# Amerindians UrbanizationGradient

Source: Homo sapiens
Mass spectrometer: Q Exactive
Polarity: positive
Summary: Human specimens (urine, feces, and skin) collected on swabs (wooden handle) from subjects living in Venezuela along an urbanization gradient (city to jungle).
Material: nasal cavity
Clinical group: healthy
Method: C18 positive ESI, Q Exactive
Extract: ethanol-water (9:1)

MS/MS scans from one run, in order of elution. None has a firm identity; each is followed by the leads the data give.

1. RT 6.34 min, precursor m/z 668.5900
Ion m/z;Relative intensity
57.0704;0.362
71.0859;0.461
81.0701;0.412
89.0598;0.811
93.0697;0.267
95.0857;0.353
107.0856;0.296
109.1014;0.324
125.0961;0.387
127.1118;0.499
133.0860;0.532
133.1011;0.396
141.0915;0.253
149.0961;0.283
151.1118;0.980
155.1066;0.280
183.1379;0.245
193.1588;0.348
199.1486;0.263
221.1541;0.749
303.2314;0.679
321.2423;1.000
By mass alone: 141.0915 C8H13O2+, 133.1011 C10H13+, 109.1014 C8H13+, 107.0856 C8H11+, 95.0857 C7H11+, 93.0697 C7H9+, 89.0598 C4H9O2+, 81.0701 C6H9+, 71.0859 C5H11+, 57.0704 C4H9+. Commonly read as 89.0598 (polyethylene glycol unit), though other structures fit. Formula: undetermined. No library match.

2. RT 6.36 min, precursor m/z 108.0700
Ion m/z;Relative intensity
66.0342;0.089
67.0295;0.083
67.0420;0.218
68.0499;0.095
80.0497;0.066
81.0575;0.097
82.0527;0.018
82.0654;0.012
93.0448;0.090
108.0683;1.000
By mass alone: 93.0448 C5H5N2+, 80.0497 C5H6N+, 68.0499 C4H6N+, 67.0295 C3H3N2+, 66.0342 C4H4N+. Formula: undetermined. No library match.

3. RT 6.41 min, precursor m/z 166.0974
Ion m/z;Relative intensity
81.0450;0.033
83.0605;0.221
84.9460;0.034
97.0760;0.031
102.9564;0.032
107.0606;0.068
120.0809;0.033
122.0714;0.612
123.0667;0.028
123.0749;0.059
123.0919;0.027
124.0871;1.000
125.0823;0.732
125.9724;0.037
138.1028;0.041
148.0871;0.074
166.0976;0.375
Ion C8H12N3O+, likely [M+H]+ of C8H11N3O; structure open. Confidence 0.88.
Ranked candidates for C8H11N3O [M+H]+: N-[(2-methylpyrimidin-4-yl)methyl]acetamide, CC(=O)NCc1ccnc(C)n1 0.05 | CC(=O)Cc1cnc(C)nc1N (in silico) 0.05 | Cc1ncc(CCC=O)c(N)n1 (in silico) 0.03 | other 0.87
Peaks: 83.0605 = C4H7N2+ (loss of C4H5NO) | 107.0606 = C6H7N2+ (loss of C2H5NO) | 122.0714 = C6H8N3+ (loss of C2H4O) | 124.0871 = C6H10N3+ (loss of C2H2O) | 138.1028 = C7H12N3+ (loss of CO) | 148.0871 = C8H10N3+ (loss of H2O) | 166.0976 = C8H12N3O+ (precursor)

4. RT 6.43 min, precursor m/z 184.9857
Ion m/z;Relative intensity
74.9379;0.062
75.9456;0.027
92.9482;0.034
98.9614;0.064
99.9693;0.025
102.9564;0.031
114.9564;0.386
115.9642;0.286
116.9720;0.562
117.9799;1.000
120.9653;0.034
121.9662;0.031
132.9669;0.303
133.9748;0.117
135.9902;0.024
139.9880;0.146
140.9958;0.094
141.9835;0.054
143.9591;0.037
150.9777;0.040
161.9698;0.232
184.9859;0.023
Reads as inorganic or metal-containing ion. Confidence 0.80.

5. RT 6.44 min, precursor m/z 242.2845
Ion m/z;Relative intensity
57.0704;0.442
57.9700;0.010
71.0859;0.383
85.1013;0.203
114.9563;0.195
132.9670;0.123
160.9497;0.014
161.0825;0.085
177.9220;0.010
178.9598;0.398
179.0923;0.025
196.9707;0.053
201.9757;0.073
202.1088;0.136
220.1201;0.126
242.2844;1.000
The ion is C16H36N+.

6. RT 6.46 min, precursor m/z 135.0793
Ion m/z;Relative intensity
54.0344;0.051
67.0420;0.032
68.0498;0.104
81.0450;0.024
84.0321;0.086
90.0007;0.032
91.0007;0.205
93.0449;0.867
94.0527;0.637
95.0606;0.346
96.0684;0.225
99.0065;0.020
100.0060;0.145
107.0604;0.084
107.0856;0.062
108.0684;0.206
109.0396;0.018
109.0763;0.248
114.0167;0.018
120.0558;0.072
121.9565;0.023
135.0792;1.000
Losses from the precursor: HCN to 108.0684. By mass alone: 107.0856 C8H11+, 107.0604 C6H7N2+, 95.0606 C5H7N2+, 93.0449 C5H5N2+, 68.0498 C4H6N+. Formula: undetermined. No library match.

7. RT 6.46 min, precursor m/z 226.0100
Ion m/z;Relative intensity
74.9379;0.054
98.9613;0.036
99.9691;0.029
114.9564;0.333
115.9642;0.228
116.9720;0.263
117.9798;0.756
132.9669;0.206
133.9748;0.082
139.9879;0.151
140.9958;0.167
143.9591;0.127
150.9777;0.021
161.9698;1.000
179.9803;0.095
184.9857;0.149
Reads as inorganic or metal-containing ion. Confidence 0.80.

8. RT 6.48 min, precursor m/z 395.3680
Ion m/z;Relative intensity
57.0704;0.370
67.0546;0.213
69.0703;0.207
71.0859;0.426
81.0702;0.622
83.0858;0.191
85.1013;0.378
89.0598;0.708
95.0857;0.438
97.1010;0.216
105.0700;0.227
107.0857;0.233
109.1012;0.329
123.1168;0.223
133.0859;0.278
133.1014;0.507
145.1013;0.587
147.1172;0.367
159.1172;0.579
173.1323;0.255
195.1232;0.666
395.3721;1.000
By mass alone: 173.1323 C13H17+, 159.1172 C12H15+, 147.1172 C11H15+, 145.1013 C11H13+, 133.1014 C10H13+, 123.1168 C9H15+, 109.1012 C8H13+, 107.0857 C8H11+, 105.0700 C8H9+, 97.1010 C7H13+, 95.0857 C7H11+, 89.0598 C4H9O2+, 85.1013 C6H13+, 83.0858 C6H11+, 81.0702 C6H9+, 71.0859 C5H11+, 69.0703 C5H9+, 67.0546 C5H7+, 57.0704 C4H9+. Commonly read as 89.0598 (polyethylene glycol unit), though other structures fit. Formula: undetermined. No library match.

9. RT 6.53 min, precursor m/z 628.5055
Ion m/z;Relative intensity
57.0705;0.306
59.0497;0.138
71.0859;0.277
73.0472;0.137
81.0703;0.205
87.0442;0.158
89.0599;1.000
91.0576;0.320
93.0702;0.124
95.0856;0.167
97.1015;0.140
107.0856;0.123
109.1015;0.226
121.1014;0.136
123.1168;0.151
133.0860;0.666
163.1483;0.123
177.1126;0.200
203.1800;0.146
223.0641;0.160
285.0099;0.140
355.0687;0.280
Tentatively the lipid Cer 38:3;O2 (C38H71NO3, [M+K]+). Another ion of the same compound would help confirm this. Confidence 0.54.
Peaks: 57.0705 = C4H9+ | 59.0497 = C3H7O+ | 71.0859 = C5H11+ | 81.0703 = C6H9+ | 87.0442 = C4H7O2+ | 93.0702 = C7H9+ | 95.0856 = C7H11+ | 97.1015 = C7H13+ | 107.0856 = C8H11+ | 109.1015 = C8H13+ | 121.1014 = C9H13+ | 123.1168 = C9H15+ | 163.1483 = C12H19+ | 203.1800 = C15H23+

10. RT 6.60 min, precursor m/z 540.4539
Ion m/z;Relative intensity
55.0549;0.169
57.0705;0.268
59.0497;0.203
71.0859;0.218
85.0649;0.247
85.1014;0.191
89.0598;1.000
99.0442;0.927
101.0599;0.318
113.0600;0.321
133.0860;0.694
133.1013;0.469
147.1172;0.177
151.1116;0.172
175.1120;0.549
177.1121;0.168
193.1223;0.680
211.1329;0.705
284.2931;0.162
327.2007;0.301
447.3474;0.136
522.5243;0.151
By mass alone: 147.1172 C11H15+, 133.1013 C10H13+, 89.0598 C4H9O2+, 85.1014 C6H13+, 71.0859 C5H11+, 59.0497 C3H7O+, 57.0705 C4H9+, 55.0549 C4H7+. Commonly read as 89.0598 (polyethylene glycol unit), though other structures fit. Formula: undetermined. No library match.

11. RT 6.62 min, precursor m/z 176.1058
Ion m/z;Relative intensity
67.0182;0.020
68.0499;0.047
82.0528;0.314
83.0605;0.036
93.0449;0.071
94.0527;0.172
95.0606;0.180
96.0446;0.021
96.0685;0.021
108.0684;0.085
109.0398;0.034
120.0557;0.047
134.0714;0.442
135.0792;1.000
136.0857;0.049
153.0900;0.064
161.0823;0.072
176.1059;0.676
Best ion formula, uncertain: C11H14NO+. This spectrum alone may not be enough to confirm it.

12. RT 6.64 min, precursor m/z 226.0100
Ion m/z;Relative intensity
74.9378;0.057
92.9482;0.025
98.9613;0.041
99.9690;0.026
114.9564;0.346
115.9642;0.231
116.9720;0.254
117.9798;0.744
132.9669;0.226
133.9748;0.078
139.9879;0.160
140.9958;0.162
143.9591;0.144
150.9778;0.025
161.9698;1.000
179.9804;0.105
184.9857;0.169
Reads as inorganic or metal-containing ion. Confidence 0.80.

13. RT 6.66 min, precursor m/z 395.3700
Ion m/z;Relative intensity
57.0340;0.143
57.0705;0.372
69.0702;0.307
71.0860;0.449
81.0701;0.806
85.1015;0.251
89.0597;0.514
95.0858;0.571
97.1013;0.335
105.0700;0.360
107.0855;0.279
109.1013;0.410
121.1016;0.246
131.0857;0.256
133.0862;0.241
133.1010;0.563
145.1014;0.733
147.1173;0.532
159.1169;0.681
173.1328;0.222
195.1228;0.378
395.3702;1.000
Ion C29H47+, likely [M+H-2H2O]+ of C29H50O2; structure open. Likely class: Steroids and steroid derivatives. Confidence 0.84.
Peaks: 57.0705 = C4H9+ | 69.0702 = C5H9+ | 71.0860 = C5H11+ | 81.0701 = C6H9+ | 85.1015 = C6H13+ | 95.0858 = C7H11+ | 97.1013 = C7H13+ | 105.0700 = C8H9+ | 107.0855 = C8H11+ | 109.1013 = C8H13+ | 121.1016 = C9H13+ | 131.0857 = C10H11+ | 133.1010 = C10H13+ | 145.1014 = C11H13+ | 147.1173 = C11H15+ | 159.1169 = C12H15+ | 173.1328 = C13H17+ | 395.3702 = C29H47+ (precursor)

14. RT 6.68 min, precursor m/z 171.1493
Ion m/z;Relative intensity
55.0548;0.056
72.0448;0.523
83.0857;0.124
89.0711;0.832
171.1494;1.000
Ion C9H19N2O+, likely [M+H]+ of C9H18N2O; structure open. Confidence 0.90.
Ranked candidates for C9H18N2O [M+H]+: 3-Cyclohexyl-1,1-dimethylurea, CN(C)C(=O)NC1CCCCC1 0.28 | other 0.72
Peaks: 55.0548 = C4H7+ | 72.0448 = C3H6NO+ (loss of C6H13N) | 83.0857 = C6H11+ (loss of C3H8N2O) | 89.0711 = C3H9N2O+ (loss of C6H10) | 171.1494 = C9H19N2O+ (precursor)

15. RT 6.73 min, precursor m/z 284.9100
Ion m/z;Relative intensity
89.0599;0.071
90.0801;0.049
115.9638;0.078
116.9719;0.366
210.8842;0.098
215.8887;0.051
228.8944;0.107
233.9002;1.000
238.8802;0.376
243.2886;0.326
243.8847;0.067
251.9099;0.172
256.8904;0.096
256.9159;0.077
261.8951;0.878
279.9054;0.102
Reads as inorganic or metal-containing ion. Confidence 0.80.

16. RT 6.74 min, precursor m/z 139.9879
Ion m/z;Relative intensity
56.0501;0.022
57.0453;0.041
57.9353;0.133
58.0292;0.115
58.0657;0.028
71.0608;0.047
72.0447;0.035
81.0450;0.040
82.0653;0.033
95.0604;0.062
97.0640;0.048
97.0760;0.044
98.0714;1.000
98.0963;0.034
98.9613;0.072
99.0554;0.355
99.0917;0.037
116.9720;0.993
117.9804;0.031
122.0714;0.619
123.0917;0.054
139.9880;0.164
Reads as inorganic or metal-containing ion. A better scan would help confirm this. Confidence 0.78.

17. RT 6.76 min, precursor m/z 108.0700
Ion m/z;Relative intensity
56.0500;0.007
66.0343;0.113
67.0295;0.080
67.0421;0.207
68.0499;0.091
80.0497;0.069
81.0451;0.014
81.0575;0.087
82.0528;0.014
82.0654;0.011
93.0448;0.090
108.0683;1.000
By mass alone: 93.0448 C5H5N2+, 81.0451 C4H5N2+, 80.0497 C5H6N+, 68.0499 C4H6N+, 67.0295 C3H3N2+, 66.0343 C4H4N+. Formula: undetermined. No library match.

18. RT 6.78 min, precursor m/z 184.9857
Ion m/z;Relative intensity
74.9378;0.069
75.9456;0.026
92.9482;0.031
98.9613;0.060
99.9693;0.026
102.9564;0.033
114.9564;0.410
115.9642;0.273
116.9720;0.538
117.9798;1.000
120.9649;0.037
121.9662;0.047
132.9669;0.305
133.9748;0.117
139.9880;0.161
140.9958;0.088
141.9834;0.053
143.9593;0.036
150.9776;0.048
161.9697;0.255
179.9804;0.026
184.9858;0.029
Reads as inorganic or metal-containing ion. Confidence 0.80.

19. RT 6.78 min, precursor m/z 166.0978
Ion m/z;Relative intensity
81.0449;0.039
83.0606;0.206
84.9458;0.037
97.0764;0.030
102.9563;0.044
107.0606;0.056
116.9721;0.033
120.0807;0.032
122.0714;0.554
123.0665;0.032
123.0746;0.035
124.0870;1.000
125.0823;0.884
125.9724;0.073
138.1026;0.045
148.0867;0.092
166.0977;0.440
Ion C8H12N3O+, likely [M+H]+ of C8H11N3O; structure open. Confidence 0.88.
Ranked candidates for C8H11N3O [M+H]+: N-[(2-methylpyrimidin-4-yl)methyl]acetamide, CC(=O)NCc1ccnc(C)n1 0.05 | CC(=O)Cc1cnc(C)nc1N (in silico) 0.05 | Cc1ncc(CCC=O)c(N)n1 (in silico) 0.03 | other 0.87
Peaks: 83.0606 = C4H7N2+ (loss of C4H5NO) | 107.0606 = C6H7N2+ (loss of C2H5NO) | 122.0714 = C6H8N3+ (loss of C2H4O) | 124.0870 = C6H10N3+ (loss of C2H2O) | 138.1026 = C7H12N3+ (loss of CO) | 148.0867 = C8H10N3+ (loss of H2O) | 166.0977 = C8H12N3O+ (precursor)

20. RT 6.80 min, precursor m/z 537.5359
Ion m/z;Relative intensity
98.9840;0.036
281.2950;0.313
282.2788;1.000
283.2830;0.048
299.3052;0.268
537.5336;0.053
Likely N-[2-(hexadecanoylamino)ethyl]hexadecanamide, CCCCCCCCCCCCCCCC(=O)NCCNC(=O)CCCCCCCCCCCCCCC or a close isomer (C34H68N2O2, [M+H]+). Likely class: Fatty Acyls. Confidence 0.72.
Ranked candidates for C34H68N2O2 [M+H]+: N-[2-(hexadecanoylamino)ethyl]hexadecanamide, CCCCCCCCCCCCCCCC(=O)NCCNC(=O)CCCCCCCCCCCCCCC 0.72 | 2-hexyl-N-[2-(2-hexyldecanoylamino)ethyl]decanamide, CCCCCCCCC(CCCCCC)C(=O)NCCNC(=O)C(CCCCCC)CCCCCCCC 0.04 | other 0.24
Peaks: 281.2950 = C18H37N2+ | 282.2788 = C18H36NO+ | 299.3052 = C18H39N2O+ | 537.5336 = C34H69N2O2+ (precursor)

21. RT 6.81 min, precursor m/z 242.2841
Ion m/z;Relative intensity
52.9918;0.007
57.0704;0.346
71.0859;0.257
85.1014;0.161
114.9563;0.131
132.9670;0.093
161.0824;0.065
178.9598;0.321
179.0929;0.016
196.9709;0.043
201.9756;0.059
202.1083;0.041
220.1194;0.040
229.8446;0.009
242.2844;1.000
The ion is C16H36N+.

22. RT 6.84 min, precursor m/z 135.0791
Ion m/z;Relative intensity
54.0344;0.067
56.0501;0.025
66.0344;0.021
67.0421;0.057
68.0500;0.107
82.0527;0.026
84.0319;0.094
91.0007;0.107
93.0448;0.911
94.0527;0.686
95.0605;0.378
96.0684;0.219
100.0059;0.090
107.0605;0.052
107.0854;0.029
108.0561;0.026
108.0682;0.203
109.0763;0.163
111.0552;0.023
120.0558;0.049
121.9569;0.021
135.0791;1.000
Losses from the precursor: HCN to 108.0682. By mass alone: 107.0605 C6H7N2+, 95.0605 C5H7N2+, 93.0448 C5H5N2+, 68.0500 C4H6N+. Formula: undetermined. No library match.
